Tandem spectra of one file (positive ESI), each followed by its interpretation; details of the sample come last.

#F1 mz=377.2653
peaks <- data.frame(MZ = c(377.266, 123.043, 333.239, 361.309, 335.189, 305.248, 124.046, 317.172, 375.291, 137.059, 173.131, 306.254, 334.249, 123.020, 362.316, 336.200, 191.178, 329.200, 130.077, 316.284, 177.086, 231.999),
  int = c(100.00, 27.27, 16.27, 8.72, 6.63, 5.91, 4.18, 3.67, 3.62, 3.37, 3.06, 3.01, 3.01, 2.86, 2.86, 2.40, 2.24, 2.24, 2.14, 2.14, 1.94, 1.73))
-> Ion formula C21H38NaO4+; adduct and structure open. This scan alone may not settle the call. Elutes at 9.2 min.

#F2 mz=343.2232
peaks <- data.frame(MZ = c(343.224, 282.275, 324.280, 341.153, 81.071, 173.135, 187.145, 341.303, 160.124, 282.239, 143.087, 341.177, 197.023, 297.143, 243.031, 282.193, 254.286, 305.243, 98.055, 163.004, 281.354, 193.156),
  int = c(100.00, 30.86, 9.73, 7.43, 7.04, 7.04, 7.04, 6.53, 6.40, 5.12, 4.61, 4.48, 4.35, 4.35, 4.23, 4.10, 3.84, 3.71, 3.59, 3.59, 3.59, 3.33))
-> Tentative composition C22H31O3+. This scan alone may not settle the call. Elutes at 9.2 min.

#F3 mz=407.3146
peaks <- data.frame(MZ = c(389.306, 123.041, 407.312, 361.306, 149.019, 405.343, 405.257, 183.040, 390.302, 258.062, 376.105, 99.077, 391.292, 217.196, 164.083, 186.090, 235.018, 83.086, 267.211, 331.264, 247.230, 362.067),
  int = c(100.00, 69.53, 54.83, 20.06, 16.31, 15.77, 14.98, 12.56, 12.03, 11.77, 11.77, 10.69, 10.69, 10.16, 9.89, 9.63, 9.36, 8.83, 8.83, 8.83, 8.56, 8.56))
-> Ion formula C25H43O4+; adduct and structure open. This scan alone may not settle the call. Elutes at 9.3 min.

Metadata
Organism or sample type: Mus musculus
MS platform: maXis
Sample: strain: C57Bl/6; material: feces; treatment: normal chow diet; antibiotics: none; genotype: wild type; method: reverse phase C18, ESI positive, maXis Impact HD; extract: ethanol-water (9:1); time: 6 months
Data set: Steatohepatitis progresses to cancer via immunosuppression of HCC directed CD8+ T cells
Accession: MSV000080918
